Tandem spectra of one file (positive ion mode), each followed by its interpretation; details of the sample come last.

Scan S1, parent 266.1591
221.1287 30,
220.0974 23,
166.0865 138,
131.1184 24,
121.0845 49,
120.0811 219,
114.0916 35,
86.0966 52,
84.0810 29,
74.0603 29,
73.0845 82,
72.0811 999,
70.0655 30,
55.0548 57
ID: Likely Feruloylputrescine, COc1cc(C=CC(=O)NCCCCN)ccc1O (C14H20N2O3, [M+H]+). The selected precursor is its M+1 isotope peak. It comes off at 123 s.

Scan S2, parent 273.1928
273.1926 999 [precursor],
256.1659 386 [C12H22N3O3+ (NH3 lost)],
214.1443 170 [C11H20NO3+ (CH5N3 lost)],
197.1292 149 [C10H17N2O2+ (C2H8N2O lost)],
180.0521 262,
175.1194 230 [C6H15N4O2+ (C6H10O lost)],
158.0926 309 [C6H12N3O2+],
116.0709 180 [C5H10NO2+],
115.0869 105 [C5H11N2O+],
114.0917 158 [C6H12NO+],
86.0966 244 [C5H12N+],
84.0810 107 [C5H10N+],
83.0606 92 [C4H7N2+],
70.0655 201 [C4H8N+]
ID: Tentatively Arg-C6:0, CCCCCC(=O)NC(CCCNC(=N)N)C(=O)O or a related isomer (C12H24N4O3, [M+H]+). The candidate was generated in silico. It comes off at 125 s.
Candidates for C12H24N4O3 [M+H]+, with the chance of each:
- Arg-C6:0, CCCCCC(=O)NC(CCCNC(=N)N)C(=O)O (in silico) (0.61)
- something else (0.39)

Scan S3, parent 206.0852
190.0505 52,
188.0711 117,
162.0552 931,
160.0794 116 [C7H14NOS+ (CH2O2 lost)],
158.0814 606 [C7H12NO3+ (CH4S lost)],
150.0587 737 [C5H12NO2S+ from *NC(CCSC)C(=O)O],
146.0604 103,
133.0322 353 [C5H9O2S+ from *C(CCSC)C(=O)O],
112.0759 303 [C6H10NO+ (C2H6O2S lost)],
104.0530 999 [C4H10NS+],
102.0551 56 [C4H8NO2+],
61.0112 76 [C2H5S+],
57.0340 98 [C3H5O+],
56.0500 334 [C3H6N+]
ID: Likely N-propanoyl-methionine, CCC(=O)NC(CCSC)C(=O)O (C8H15NO3S, [M+H]+). It comes off at 126 s.
Candidates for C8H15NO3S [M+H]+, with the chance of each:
- N-propanoyl-methionine, CCC(=O)NC(CCSC)C(=O)O (0.74)
- something else (0.26)

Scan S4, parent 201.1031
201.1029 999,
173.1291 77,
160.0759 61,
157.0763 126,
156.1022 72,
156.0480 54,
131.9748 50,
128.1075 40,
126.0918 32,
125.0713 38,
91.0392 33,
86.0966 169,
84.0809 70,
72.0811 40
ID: Fragments with one fitting formula: 157.0763 C10H9N2+. It comes off at 127 s.

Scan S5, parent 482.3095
482.3095 928 [precursor],
268.1773 417 [C12H22N5O2+],
251.1504 347 [C12H19N4O2+],
239.1506 716 [C11H19N4O2+],
136.0762 342 [C8H10NO+],
129.1027 200 [C6H13N2O+],
127.0870 179 [C6H11N2O+],
120.0813 164 [C8H10N+],
116.0709 499 [C5H10NO2+],
110.0715 197 [C5H8N3+],
86.0966 326 [C5H12N+],
84.0810 285 [C5H10N+],
72.0811 999 [C4H10N+],
70.0655 480 [C4H8N+]
ID: Tentative composition C22H40N7O5+. It comes off at 127 s.

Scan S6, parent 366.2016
309.0971 105,
254.1114 77,
233.1651 205 [C14H21N2O+],
185.1290 196 [C9H17N2O2+],
182.0817 129 [C9H12NO3+],
157.1338 596 [C8H17N2O+],
155.0430 69,
136.0762 144 [C8H10NO+],
129.1026 73 [C6H13N2O+],
120.0811 497 [C8H10N+],
86.0966 999 [C5H12N+],
84.0810 121 [C5H10N+],
72.0811 105 [C4H10N+],
70.0655 142 [C4H8N+]
ID: Tentatively Ala-Ile-Tyr, CCC(C)C(NC(=O)C(C)N)C(=O)NC(Cc1ccc(O)cc1)C(=O)O or a related isomer (C18H27N3O5, [M+H]+). It comes off at 128 s.
Candidates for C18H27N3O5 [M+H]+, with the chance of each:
- Ile-Ala-Tyr, CCC(C)C(N)C(=O)NC(C)C(=O)NC(Cc1ccc(O)cc1)C(=O)O (0.17)
- Ala-Ile-Tyr, CCC(C)C(NC(=O)C(C)N)C(=O)NC(Cc1ccc(O)cc1)C(=O)O (0.10)
- Leu-Ala-Tyr, CC(C)CC(N)C(=O)NC(C)C(=O)NC(Cc1ccc(O)cc1)C(=O)O (0.06)
- something else (0.67)

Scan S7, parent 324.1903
324.1902 999 [precursor],
225.1213 396 [C9H18N2NaO3+ (C5H9NO lost)],
211.1059 171 [C8H16N2NaO3+],
165.1027 75 [C9H13N2O+],
136.0763 66 [C8H10NO+],
130.0867 342 [C6H12NO2+],
129.1027 82 [C6H13N2O+],
120.0811 236 [C8H10N+],
116.0709 126 [C5H10NO2+],
110.0715 86 [C5H8N3+],
86.0967 219 [C5H12N+],
84.0810 211 [C5H10N+],
72.0812 132 [C4H10N+],
70.0655 231 [C4H8N+]
ID: Ion C14H27N3NaO4+, likely [M+Na]+ of C14H27N3O4; structure open. It comes off at 129 s.

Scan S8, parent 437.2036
322.1401 231 [C15H20N3O5+],
312.2170 286,
294.1451 125 [C14H20N3O4+],
223.0716 999 [C10H11N2O4+],
195.0771 644 [C9H11N2O3+],
136.0761 127 [C8H10NO+],
129.1026 223 [C6H13N2O+],
120.0812 141 [C8H10N+],
116.0709 584 [C5H10NO2+],
110.0714 134 [C5H8N3+],
86.0966 619 [C5H12N+],
84.0810 264 [C5H10N+],
72.0811 272 [C4H10N+],
70.0655 463 [C4H8N+]
ID: Tentative composition C20H29N4O7+. The call may need more than this one scan. It comes off at 130 s.
Candidates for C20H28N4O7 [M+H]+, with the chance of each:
- CC(NC(=O)C(N)Cc1ccc(O)cc1)C(=O)N1CCCC1C(=O)NC(CO)C(=O)O (in silico) (0.07)
- CC(N)C(=O)NC(Cc1ccc(O)cc1)C(=O)N1CCCC1C(=O)NC(CO)C(=O)O (in silico) (0.05)
- something else (0.88)

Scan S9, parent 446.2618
216.0981 159 [C8H14N3O4+],
188.0711 95 [C11H10NO2+],
173.1290 150 [C8H17N2O2+],
136.0762 105 [C8H10NO+],
133.0864 129 [C6H13O3+],
129.1026 183 [C6H13N2O+],
116.0709 243 [C5H10NO2+],
102.0552 96 [C4H8NO2+],
89.0598 245 [C4H9O2+],
86.0966 999 [C5H12N+],
84.0810 242 [C5H10N+],
72.0811 529 [C4H10N+],
70.0655 333 [C4H8N+],
69.0339 137 [C4H5O+]
ID: Tentative composition C19H36N5O7+. A better scan would help confirm this. It comes off at 130 s.

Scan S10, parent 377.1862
323.1970 337,
234.1238 169 [C12H16N3O2+],
215.1393 310 [C10H19N2O3+],
201.1240 185 [C9H17N2O3+],
200.1401 516 [C9H18N3O2+],
120.0811 267 [C8H10N+],
116.0709 299 [C5H10NO2+],
114.0917 372 [C6H12NO+],
104.0530 175 [C4H10NS+],
86.0966 999 [C5H12N+],
84.0810 204 [C5H10N+],
72.0812 333 [C4H10N+],
70.0655 766 [C4H8N+],
56.0500 189 [C3H6N+]
ID: Tentatively Ile-Asn-Met, CCC(C)C(N)C(=O)NC(CC(N)=O)C(=O)NC(CCSC)C(=O)O or a related isomer (C15H28N4O5S, [M+H]+). Likely class: Polypeptides. A better scan would help confirm this. It comes off at 131 s.

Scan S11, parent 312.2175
312.2172 301 [precursor],
253.1436 152 [C14H21O4+ (C3H9N lost)],
253.1073 133,
191.1072 81,
168.0739 102,
167.0706 999 [C9H11O3+],
149.0964 75 [C10H13O+],
135.0808 54 [C9H11O+],
131.0859 23,
107.0493 23,
88.0475 23,
87.0442 501 [C4H7O2+],
86.0966 35,
70.0655 24
ID: Ion C17H30NO4+, likely [M]+ of C17H30NO4; structure open. It comes off at 131 s.

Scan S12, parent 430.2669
215.1392 81 [C10H19N2O3+],
201.0875 84 [C8H13N2O4+],
186.1241 88 [C8H16N3O2+],
143.1183 81 [C7H15N2O+],
136.0762 143 [C8H10NO+],
132.1023 93 [C6H14NO2+],
129.1026 89 [C6H13N2O+],
120.0811 108 [C8H10N+],
120.0446 82 [C7H6NO+],
116.0709 140 [C5H10NO2+],
86.0966 999 [C5H12N+],
84.0810 136 [C5H10N+],
72.0811 310 [C4H10N+],
70.0655 251 [C4H8N+]
ID: Ion C19H36N5O6+, likely [M+H]+ of C19H35N5O6; structure open. A better scan would help confirm this. It comes off at 132 s.

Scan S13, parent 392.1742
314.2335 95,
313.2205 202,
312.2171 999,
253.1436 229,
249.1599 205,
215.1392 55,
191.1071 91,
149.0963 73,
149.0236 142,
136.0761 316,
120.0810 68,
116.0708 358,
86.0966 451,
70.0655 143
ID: Ranked ion formulas (unconfirmed): C17H30NO7S+ (75% of fragment height). Mass differences fit SO3 to 312.2171. Fragments with one fitting formula: 149.0963 C10H13O+, 136.0761 C8H10NO+, 120.0810 C8H10N+, 116.0708 C5H10NO2+, 86.0966 C5H12N+, 70.0655 C4H8N+. It comes off at 132 s.

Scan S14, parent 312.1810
312.1807 383 [precursor],
254.1105 28,
253.1431 19,
253.1072 179 [C13H17O5+ (C3H9N lost)],
191.1070 10,
168.0738 96,
167.0705 999 [C9H11O3+],
120.0810 28,
88.0475 23,
87.0442 515 [C4H7O2+],
86.0965 16,
60.0812 11
ID: Ion C16H26NO5+, likely [M]+ of C16H26NO5; structure open. It comes off at 133 s.

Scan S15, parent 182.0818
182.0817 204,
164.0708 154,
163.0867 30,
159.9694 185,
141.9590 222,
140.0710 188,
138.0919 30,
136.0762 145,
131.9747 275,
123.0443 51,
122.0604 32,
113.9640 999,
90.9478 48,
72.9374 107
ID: Tentative composition C9H12NO3+. Some main peaks are unassigned, so the spectrum may be mixed. It comes off at 134 s.

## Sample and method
Sample origin: Homo sapiens
Mass spectrometer: Q Exactive
Preparation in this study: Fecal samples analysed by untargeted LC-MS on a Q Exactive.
Material: feces
Clinical group: inflammatory bowel disease
Dataset: IBD Stool Samples Metabolomics
